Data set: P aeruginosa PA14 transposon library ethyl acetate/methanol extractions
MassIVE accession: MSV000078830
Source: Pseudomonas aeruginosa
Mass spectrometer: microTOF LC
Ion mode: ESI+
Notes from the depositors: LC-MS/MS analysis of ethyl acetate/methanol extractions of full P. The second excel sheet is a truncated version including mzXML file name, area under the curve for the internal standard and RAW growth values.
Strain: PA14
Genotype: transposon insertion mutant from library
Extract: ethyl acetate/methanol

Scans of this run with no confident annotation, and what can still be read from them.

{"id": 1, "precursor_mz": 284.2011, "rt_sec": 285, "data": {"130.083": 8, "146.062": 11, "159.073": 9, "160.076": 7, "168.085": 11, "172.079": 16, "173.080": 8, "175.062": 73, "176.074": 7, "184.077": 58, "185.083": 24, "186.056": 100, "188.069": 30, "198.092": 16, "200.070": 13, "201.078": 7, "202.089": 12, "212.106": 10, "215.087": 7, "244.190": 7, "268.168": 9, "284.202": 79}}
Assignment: Likely calcium adduct ion: CaC13H30N3O+. Estimated probability 0.91.

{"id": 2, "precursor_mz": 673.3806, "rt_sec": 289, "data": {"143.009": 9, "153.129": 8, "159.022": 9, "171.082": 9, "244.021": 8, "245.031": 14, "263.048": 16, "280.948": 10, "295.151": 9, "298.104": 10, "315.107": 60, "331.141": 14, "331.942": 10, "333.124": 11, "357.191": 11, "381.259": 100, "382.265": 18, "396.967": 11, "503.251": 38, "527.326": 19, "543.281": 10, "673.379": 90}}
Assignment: Best ion formula, uncertain: C32H58NaO13+. Estimated probability 0.58.
Structure candidates for C32H58O13 [M+Na]+, most likely first: 38% Rha-Rha-C10-C10, CCCCCCCC(CC(=O)O)OC(=O)CC(CCCCCCC)OC1OC(C)C(O)C(O)C1OC1OC(C)C(O)C(O)C1O; 6% CCCCCCCC(CC(=O)O)OC(=O)CC(CCCCCCC)OC1OC(C)C(O)C(OC2OC(C)C(O)C(O)C2O)C1O; 4% CCCCCC(C)C(CC(=O)O)OC(=O)CC(OC1OC(C)C(O)C(O)C1OC1OC(C)C(O)C(O)C1O)C(C)CCCCC; 52% something else
Peaks: 171.082 = C12H11O+; 245.031 = C9H9O8+; 331.141 = C15H23O8+; 527.326 = C28H47O9+; 543.281 = C25H44NaO11+; 673.379 = precursor

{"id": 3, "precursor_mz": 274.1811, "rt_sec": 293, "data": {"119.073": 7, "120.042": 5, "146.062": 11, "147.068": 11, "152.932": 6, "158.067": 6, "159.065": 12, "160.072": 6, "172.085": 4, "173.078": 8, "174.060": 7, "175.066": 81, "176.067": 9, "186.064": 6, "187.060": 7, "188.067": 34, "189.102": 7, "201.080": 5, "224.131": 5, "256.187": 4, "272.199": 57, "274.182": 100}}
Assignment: Best ion formula, uncertain: C17H24NO2+. A better scan would help confirm this. Much of the strong signal is not assigned to this ion.

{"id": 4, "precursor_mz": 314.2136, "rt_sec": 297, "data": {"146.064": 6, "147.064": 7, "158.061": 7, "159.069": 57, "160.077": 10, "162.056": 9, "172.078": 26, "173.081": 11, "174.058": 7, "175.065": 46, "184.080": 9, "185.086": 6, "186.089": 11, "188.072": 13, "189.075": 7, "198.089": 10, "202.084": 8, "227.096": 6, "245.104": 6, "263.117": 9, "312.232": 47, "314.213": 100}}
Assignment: Best ion formula, uncertain: C20H28NO2+.

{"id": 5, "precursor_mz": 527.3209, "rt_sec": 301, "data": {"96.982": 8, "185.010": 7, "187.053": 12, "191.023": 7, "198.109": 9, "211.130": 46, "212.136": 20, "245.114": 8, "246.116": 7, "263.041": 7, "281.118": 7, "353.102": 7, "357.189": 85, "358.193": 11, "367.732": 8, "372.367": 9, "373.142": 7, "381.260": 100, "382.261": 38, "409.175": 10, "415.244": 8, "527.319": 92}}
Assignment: Likely Rha-C10-C10, CCCCCCCC(CC(=O)O)OC(=O)CC(CCCCCCC)OC1OC(C)C(O)C(O)C1O or a close isomer (C26H48O9, [M+Na]+). Estimated probability 0.76.
Structure candidates for C26H48O9 [M+Na]+, most likely first: 76% Rha-C10-C10, CCCCCCCC(CC(=O)O)OC(=O)CC(CCCCCCC)OC1OC(C)C(O)C(O)C1O; 24% something else
Peaks: 381.260 = C20H38NaO5+; 527.319 = precursor

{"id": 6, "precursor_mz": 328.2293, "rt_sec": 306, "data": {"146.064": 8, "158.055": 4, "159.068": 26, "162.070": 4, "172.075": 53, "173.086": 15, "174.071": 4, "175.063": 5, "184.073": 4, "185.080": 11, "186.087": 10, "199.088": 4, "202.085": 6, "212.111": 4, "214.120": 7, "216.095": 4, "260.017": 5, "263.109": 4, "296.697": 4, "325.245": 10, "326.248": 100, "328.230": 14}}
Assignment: C21H30NO2+; most likely C21H29NO2 as [M+H]+. No structure assigned.

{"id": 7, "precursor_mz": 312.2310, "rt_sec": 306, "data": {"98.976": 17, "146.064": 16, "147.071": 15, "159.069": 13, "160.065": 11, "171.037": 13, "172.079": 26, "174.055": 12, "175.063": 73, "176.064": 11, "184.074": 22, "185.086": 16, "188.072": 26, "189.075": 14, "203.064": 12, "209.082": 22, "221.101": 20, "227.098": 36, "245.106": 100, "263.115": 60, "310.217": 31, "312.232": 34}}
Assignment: Best ion formula, uncertain: C21H30NO+. A better scan would help confirm this. Much of the strong signal is not assigned to this ion.

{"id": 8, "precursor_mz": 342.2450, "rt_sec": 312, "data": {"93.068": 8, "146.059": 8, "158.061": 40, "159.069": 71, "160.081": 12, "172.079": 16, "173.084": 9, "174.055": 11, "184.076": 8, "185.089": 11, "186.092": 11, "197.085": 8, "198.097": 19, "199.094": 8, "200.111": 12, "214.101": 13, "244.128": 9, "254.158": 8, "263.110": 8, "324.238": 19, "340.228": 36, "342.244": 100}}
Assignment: Best ion formula, uncertain: C22H32NO2+. Estimated probability 0.69.
Peaks: 93.068 = C7H9+; 146.059 = C9H8NO+; 158.061 = C10H8NO+; 174.055 = C10H8NO2+; 184.076 = C12H10NO+; 186.092 = C12H12NO+; 342.244 = precursor

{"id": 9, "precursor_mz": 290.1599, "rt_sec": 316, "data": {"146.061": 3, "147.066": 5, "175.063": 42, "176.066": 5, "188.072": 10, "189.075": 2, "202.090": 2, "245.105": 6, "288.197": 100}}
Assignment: Best ion formula, uncertain: C14H20N5O2+. Much of the strong signal is not assigned to this ion.

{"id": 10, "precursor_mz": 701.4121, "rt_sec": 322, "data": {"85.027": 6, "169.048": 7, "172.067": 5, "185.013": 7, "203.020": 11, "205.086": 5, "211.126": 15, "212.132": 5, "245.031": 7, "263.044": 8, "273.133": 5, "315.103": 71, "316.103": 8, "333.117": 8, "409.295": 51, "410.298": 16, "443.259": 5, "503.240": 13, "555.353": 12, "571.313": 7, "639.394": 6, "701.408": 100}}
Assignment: C34H62NaO13+; most likely C34H62O13 as [M+Na]+. No structure assigned. Likely class: Fatty Acyls. A better scan would help confirm this. Estimated probability 0.87.
Structure candidates for C34H62O13 [M+Na]+, most likely first: 28% CCCCCCCCCC(CC(=O)O)OC(=O)CC(CCCCCCC)OC1OC(C)C(O)C(O)C1OC1OC(C)C(O)C(O)C1O; 72% something else
Peaks: 203.020 = C7H7O7+; 205.086 = C12H13O3+; 245.031 = C9H9O8+; 503.240 = C22H40NaO11+; 571.313 = C27H48NaO11+; 701.408 = precursor

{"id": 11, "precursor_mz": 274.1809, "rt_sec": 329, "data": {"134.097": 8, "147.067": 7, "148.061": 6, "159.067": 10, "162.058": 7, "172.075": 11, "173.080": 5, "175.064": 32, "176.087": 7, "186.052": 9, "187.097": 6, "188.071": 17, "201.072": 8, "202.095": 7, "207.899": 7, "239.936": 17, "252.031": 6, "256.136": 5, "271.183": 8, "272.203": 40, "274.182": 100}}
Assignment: Best ion formula, uncertain: C17H24NO2+. A better scan would help confirm this.

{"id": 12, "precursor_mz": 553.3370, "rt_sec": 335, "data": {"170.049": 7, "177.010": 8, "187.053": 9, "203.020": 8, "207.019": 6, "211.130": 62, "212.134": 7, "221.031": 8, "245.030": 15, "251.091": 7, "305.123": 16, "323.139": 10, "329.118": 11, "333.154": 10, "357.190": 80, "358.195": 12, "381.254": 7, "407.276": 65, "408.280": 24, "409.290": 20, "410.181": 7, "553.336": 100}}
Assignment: C28H50NaO9+; most likely C28H50O9 as [M+Na]+. No structure assigned. A better scan would help confirm this. Estimated probability 0.90.
Structure candidates for C28H50O9 [M+Na]+, most likely first: 9% CCCCCCC=CCC(CC(=O)OC(CCCCCCC)CC(=O)O)OC1OC(C)C(O)C(O)C1O; 9% CCCCCCCC=CC(CC(=O)O)OC(=O)CC(CCCCCCC)OC1OC(C)C(O)C(O)C1O (in silico); 82% something else
Peaks: 203.020 = C7H7O7+; 221.031 = C7H9O8+; 245.030 = C9H9O8+; 329.118 = C13H22NaO8+; 407.276 = C22H40NaO5+; 553.336 = precursor

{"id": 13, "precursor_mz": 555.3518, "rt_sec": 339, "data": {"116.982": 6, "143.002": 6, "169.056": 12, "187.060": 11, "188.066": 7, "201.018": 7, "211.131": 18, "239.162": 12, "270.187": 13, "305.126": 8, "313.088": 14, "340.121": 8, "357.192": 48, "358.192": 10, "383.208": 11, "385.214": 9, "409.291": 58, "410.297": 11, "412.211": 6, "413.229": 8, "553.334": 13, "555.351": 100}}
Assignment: Tentatively CCCCCCCCCC(CC(=O)O)OC(=O)CC(CCCCCCC)OC1OC(C)C(O)C(O)C1O or a related isomer (C28H52O9, [M+Na]+). A better scan would help confirm this. Estimated probability 0.51.
Structure candidates for C28H52O9 [M+Na]+, most likely first: 36% CCCCCCCCCC(CC(=O)O)OC(=O)CC(CCCCCCC)OC1OC(C)C(O)C(O)C1O; 9% CCCCCCCCCC(CC(=O)OC(CCCCCCC)CC(=O)O)OC1OC(C)C(O)C(O)C1O; 55% something else
Peaks: 116.982 = C3HO5+; 305.126 = C13H21O8+; 313.088 = C12H18NaO8+; 383.208 = C18H32NaO7+; 409.291 = C22H42NaO5+; 555.351 = precursor

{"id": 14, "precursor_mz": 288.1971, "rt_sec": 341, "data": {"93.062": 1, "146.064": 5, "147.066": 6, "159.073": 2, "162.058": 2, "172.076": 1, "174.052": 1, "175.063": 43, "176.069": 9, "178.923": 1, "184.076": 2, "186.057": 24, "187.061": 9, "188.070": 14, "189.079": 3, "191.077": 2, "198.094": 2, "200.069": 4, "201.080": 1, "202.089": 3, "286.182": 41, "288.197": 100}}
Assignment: Composition C18H26NO2+; not identified further.

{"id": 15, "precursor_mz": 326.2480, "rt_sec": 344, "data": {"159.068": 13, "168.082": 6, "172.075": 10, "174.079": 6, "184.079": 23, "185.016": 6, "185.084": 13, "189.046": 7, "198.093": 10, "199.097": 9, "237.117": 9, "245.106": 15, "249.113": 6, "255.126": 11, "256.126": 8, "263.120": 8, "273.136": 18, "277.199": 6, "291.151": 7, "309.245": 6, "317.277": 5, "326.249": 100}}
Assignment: Best ion formula, uncertain: C22H32NO+. A better scan would help confirm this.

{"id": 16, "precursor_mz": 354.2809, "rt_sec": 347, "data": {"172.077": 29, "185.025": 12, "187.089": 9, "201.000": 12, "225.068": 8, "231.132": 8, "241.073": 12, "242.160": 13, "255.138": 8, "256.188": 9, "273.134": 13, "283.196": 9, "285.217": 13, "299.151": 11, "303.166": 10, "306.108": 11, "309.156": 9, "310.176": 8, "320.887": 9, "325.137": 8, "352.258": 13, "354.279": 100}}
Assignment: Best ion formula, uncertain: C24H36NO+. A better scan would help confirm this.

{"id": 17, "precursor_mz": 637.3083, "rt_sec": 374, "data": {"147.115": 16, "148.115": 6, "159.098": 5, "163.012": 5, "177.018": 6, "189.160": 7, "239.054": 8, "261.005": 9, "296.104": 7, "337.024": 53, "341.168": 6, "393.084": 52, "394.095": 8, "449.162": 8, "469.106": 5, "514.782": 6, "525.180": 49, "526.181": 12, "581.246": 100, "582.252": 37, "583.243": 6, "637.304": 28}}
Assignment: Best ion formula, uncertain: C33H51O8P2+. Estimated probability 0.58.
Structure candidates for C33H50O8P2 [M+H]+, most likely first: 47% CC(C)(C)c1ccc(OP2(=O)OCC3(CO2)COP(=O)(Oc2ccc(C(C)(C)C)cc2C(C)(C)C)OC3)c(C(C)(C)C)c1; 53% something else
Peaks: 177.018 = C9H5O4+; 393.084 = C15H23O8P2+; 449.162 = C23H31O5P2+; 525.180 = C25H35O8P2+; 581.246 = C29H43O8P2+; 637.304 = precursor

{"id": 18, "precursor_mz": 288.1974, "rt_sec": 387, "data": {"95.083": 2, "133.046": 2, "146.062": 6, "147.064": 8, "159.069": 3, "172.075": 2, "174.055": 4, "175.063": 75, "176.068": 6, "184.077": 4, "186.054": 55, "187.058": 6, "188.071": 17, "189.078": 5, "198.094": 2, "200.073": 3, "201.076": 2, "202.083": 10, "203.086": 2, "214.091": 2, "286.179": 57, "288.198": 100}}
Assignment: Composition C18H26NO2+; not identified further.

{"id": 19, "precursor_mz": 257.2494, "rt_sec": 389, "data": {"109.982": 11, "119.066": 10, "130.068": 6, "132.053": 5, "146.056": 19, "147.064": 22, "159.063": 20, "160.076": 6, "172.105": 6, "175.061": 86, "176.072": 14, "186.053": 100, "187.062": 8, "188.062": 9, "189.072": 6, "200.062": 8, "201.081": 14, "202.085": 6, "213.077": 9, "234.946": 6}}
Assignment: Best ion formula, uncertain: C16H33O2+. A better scan would help confirm this. Much of the strong signal is not assigned to this ion.

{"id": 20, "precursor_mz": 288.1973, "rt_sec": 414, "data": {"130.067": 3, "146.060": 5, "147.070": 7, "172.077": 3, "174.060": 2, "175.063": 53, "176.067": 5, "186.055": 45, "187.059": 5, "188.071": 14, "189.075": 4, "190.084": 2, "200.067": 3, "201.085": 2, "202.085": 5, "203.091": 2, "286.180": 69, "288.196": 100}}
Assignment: Likely calcium adduct ion: CaC17H30N+. Estimated probability 0.56.

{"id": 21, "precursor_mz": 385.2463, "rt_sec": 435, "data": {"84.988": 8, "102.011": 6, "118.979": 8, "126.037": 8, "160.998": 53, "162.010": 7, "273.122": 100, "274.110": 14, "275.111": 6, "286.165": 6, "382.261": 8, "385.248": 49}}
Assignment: C19H37N4S2+; most likely C19H36N4S2 as [M+H]+. No structure assigned. A better scan would help confirm this. Estimated probability 0.86.
Structure candidates for C19H36N4S2 [M+H]+, most likely first: 14% 6-(dioctylamino)-1H-1,3,5-triazine-2,4-dithione, CCCCCCCCN(CCCCCCCC)c1nc(=S)[nH]c(=S)[nH]1; 6% 4,6-bis(octylsulfanyl)-1,3,5-triazin-2-amine, CCCCCCCCSc1nc(N)nc(SCCCCCCCC)n1; 5% 6-[bis(2-ethylhexyl)amino]-1H-1,3,5-triazine-2,4-dithione, CCCCC(CC)CN(CC(CC)CCCC)c1nc(=S)[nH]c(=S)[nH]1; 75% something else
Peaks: 126.037 = C6H8NS+; 273.122 = C11H21N4S2+; 286.165 = C15H28NS2+; 385.248 = precursor

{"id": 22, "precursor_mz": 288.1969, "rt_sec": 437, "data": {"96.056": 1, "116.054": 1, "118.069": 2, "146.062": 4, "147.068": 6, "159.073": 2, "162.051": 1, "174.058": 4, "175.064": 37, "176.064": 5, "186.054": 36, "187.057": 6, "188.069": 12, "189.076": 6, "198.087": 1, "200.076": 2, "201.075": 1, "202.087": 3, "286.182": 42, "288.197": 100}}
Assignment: Composition C18H26NO2+; not identified further.
